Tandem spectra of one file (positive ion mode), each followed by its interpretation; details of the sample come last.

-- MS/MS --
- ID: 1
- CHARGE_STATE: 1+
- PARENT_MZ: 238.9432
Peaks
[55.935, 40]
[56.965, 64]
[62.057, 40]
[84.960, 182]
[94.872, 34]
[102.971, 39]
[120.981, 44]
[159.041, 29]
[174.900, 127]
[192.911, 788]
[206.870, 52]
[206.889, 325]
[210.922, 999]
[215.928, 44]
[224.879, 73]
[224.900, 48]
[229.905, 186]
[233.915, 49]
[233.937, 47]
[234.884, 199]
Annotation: Likely inorganic or metal-containing ion. Elutes at 716 s.

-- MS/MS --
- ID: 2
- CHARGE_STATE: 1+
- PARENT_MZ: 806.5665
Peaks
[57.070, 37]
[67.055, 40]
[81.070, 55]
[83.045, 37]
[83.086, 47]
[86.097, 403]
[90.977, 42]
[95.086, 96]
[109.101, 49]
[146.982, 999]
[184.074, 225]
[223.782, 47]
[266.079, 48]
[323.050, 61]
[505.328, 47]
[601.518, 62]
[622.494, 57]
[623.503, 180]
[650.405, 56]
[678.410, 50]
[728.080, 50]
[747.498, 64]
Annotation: Likely formula C44H82NO8P ([M+Na]+, ion C44H82NNaO8P+). Likely class: Glycerophospholipids. Elutes at 706 s.
Peak formulas, by exact mass: m/z 81.070 C6H9+; m/z 83.086 C6H11+; m/z 86.097 C5H12N+; m/z 95.086 C7H11+; m/z 109.101 C8H13+; m/z 146.982 C2H5NaO4P+; m/z 678.410 C35H62NNaO8P+

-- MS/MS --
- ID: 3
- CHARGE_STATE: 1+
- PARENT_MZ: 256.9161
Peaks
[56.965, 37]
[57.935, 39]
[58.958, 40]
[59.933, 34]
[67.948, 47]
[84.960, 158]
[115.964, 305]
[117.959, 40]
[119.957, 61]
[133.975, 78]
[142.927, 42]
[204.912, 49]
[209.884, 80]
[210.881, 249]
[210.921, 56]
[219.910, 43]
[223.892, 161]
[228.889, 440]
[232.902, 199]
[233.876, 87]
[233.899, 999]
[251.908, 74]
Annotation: Likely inorganic or metal-containing ion. Elutes at 714 s.

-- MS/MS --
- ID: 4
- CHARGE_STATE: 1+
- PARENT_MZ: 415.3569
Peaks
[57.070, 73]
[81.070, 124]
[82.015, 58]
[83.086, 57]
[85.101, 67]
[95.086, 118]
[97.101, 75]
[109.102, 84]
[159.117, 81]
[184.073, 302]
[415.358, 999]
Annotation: Fragments with one fitting formula: 159.117 C12H15+, 109.102 C8H13+, 97.101 C7H13+, 95.086 C7H11+, 85.101 C6H13+, 83.086 C6H11+, 81.070 C6H9+, 57.070 C4H9+. Elutes at 537 s.

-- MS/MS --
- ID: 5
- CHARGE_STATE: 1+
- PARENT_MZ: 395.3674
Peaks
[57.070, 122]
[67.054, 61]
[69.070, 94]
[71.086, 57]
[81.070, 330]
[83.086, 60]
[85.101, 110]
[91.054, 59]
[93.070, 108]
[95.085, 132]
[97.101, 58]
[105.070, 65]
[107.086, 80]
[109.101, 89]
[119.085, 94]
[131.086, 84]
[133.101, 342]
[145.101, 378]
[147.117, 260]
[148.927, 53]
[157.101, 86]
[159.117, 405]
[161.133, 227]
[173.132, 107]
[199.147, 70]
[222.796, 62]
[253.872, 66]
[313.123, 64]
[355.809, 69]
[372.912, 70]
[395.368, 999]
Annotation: Likely formula C29H50O2 ([M+H-2H2O]+, ion C29H47+). Likely class: Steroids and steroid derivatives. Elutes at 542 s.
Peak formulas, by exact mass: m/z 57.070 C4H9+; m/z 67.054 C5H7+; m/z 69.070 C5H9+; m/z 71.086 C5H11+; m/z 81.070 C6H9+; m/z 83.086 C6H11+; m/z 85.101 C6H13+; m/z 91.054 C7H7+; m/z 93.070 C7H9+; m/z 95.085 C7H11+; m/z 97.101 C7H13+; m/z 105.070 C8H9+; m/z 107.086 C8H11+; m/z 109.101 C8H13+; m/z 119.085 C9H11+; m/z 131.086 C10H11+; m/z 133.101 C10H13+; m/z 145.101 C11H13+; m/z 147.117 C11H15+; m/z 157.101 C12H13+; m/z 159.117 C12H15+; m/z 161.133 C12H17+; m/z 173.132 C13H17+; m/z 199.147 C15H19+; m/z 395.368 C29H47+ precursor

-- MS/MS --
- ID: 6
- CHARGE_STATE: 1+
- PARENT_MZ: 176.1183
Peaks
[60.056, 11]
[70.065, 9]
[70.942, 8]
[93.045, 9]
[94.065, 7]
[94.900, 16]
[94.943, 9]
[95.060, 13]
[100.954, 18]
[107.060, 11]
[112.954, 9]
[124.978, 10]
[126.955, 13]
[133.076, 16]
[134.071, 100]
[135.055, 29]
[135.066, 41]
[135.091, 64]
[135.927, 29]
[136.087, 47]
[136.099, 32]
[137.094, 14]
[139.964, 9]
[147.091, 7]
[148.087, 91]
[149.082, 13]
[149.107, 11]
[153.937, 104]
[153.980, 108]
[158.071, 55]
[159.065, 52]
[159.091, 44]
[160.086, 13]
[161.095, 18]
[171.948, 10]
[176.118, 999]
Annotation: The ion is C10H14N3+. Elutes at 709 s.

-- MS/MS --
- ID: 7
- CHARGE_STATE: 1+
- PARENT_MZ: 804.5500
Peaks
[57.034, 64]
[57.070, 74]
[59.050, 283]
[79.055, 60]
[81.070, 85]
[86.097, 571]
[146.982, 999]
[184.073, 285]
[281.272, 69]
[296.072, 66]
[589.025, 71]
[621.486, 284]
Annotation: Likely formula C44H80NO8P ([M+Na]+, ion C44H80NNaO8P+). Likely class: Glycerophospholipids. Elutes at 543 s.
Peak formulas, by exact mass: m/z 57.034 C3H5O+; m/z 57.070 C4H9+; m/z 59.050 C3H7O+; m/z 79.055 C6H7+; m/z 81.070 C6H9+; m/z 86.097 C5H12N+; m/z 146.982 C2H5NaO4P+

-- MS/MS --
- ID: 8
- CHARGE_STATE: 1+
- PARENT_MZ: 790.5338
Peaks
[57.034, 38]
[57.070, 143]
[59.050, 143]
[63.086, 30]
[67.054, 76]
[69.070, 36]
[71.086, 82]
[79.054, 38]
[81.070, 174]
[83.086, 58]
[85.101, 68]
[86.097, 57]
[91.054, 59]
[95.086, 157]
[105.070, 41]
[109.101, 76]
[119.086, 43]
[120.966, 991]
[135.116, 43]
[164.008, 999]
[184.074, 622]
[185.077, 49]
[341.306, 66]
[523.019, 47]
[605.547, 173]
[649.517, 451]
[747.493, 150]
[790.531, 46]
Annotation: Best ion formula, uncertain: C43H78NNaO8P+. Likely class: Glycerophospholipids. Elutes at 549 s.
Peak formulas, by exact mass: m/z 57.070 C4H9+; m/z 59.050 C3H7O+; m/z 67.054 C5H7+; m/z 71.086 C5H11+; m/z 81.070 C6H9+; m/z 83.086 C6H11+; m/z 85.101 C6H13+; m/z 86.097 C5H12N+; m/z 91.054 C7H7+; m/z 95.086 C7H11+; m/z 105.070 C8H9+; m/z 109.101 C8H13+; m/z 119.086 C9H11+; m/z 135.116 C10H15+; m/z 164.008 C2H8NNaO4P+; m/z 341.306 C21H41O3+; m/z 605.547 C37H74NaO4+; m/z 747.493 C41H73NaO8P+ loss of C2H5N; m/z 790.531 C43H78NNaO8P+ precursor

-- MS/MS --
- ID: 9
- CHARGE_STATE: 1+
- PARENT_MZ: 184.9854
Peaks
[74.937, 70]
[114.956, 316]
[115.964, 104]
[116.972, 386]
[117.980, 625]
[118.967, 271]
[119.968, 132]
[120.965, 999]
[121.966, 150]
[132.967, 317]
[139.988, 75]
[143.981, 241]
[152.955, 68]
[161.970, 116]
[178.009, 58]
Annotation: Likely inorganic or metal-containing ion. A better scan would help confirm this. Elutes at 644 s.

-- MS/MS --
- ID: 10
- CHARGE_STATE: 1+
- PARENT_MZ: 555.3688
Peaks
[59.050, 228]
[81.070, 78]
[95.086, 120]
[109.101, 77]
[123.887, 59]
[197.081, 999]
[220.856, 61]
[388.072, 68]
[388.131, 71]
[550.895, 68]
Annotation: Best ion formula, uncertain: C34H51O6+. Elutes at 516 s.
Peak formulas, by exact mass: m/z 59.050 C3H7O+; m/z 81.070 C6H9+; m/z 95.086 C7H11+; m/z 109.101 C8H13+; m/z 197.081 C10H13O4+

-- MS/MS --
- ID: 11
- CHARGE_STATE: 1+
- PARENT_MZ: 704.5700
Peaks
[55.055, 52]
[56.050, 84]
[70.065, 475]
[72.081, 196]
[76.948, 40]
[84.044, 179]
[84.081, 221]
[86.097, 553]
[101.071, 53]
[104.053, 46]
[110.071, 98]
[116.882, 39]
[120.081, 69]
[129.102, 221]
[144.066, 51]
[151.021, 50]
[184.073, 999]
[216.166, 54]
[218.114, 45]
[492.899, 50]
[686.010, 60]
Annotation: Fragments with one fitting formula: 144.066 C6H10NO3+, 129.102 C6H13N2O+, 120.081 C8H10N+, 110.071 C5H8N3+, 101.071 C4H9N2O+, 86.097 C5H12N+, 84.081 C5H10N+, 84.044 C4H6NO+, 72.081 C4H10N+, 70.065 C4H8N+, 56.050 C3H6N+, 55.055 C4H7+. Elutes at 714 s.

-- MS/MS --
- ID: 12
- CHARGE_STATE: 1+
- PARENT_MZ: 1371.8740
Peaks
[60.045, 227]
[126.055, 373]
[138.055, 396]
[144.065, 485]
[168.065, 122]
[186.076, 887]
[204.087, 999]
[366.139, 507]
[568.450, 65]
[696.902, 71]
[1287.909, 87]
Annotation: Fragments with one fitting formula: 144.065 C6H10NO3+, 138.055 C7H8NO2+, 126.055 C6H8NO2+, 60.045 C2H6NO+. Elutes at 530 s.

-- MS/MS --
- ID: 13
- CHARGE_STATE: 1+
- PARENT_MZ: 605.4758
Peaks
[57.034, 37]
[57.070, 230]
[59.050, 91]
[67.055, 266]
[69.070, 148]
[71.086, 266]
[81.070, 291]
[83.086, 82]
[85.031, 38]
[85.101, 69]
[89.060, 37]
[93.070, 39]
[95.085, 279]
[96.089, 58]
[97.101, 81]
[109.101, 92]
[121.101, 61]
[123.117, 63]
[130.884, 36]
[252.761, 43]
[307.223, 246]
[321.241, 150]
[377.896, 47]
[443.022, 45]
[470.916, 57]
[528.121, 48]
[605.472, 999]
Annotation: Best ion formula, uncertain: C35H66NaO6+. Elutes at 529 s.
Peak formulas, by exact mass: m/z 57.034 C3H5O+; m/z 57.070 C4H9+; m/z 59.050 C3H7O+; m/z 67.055 C5H7+; m/z 69.070 C5H9+; m/z 71.086 C5H11+; m/z 81.070 C6H9+; m/z 83.086 C6H11+; m/z 85.101 C6H13+; m/z 93.070 C7H9+; m/z 95.085 C7H11+; m/z 97.101 C7H13+; m/z 109.101 C8H13+; m/z 121.101 C9H13+; m/z 123.117 C9H15+; m/z 307.223 C17H32NaO3+; m/z 321.241 C18H34NaO3+; m/z 605.472 C35H66NaO6+ precursor

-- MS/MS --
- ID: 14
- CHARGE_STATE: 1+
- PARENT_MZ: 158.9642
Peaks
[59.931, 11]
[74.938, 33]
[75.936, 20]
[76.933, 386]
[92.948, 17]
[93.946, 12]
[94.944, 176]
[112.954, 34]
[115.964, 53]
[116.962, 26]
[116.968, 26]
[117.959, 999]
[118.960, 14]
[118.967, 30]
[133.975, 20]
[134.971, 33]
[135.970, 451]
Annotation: Likely inorganic or metal-containing ion. Elutes at 709 s.

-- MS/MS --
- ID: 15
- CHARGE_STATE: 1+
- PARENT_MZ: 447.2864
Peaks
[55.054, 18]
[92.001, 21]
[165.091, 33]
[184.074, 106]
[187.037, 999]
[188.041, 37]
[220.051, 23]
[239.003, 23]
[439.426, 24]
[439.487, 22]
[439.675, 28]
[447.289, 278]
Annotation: Likely formula C28H40O3 ([M+Na]+, ion C28H40NaO3+). Elutes at 546 s.
Peak formulas, by exact mass: m/z 187.037 C9H8NaO3+; m/z 447.289 C28H40NaO3+ precursor

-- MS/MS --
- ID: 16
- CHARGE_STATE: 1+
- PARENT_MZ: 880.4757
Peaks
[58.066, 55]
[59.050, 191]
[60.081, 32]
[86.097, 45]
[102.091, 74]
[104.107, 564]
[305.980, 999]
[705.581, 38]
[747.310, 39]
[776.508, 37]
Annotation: Fragments with one fitting formula: 104.107 C5H14NO+, 102.091 C5H12NO+, 59.050 C3H7O+, 58.066 C3H8N+. Elutes at 539 s.

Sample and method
Organism or sample type: Mus musculus
MS platform: Q Exactive
This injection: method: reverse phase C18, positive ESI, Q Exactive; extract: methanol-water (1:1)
Data set: ABX 3D Mouse Plates 1-16
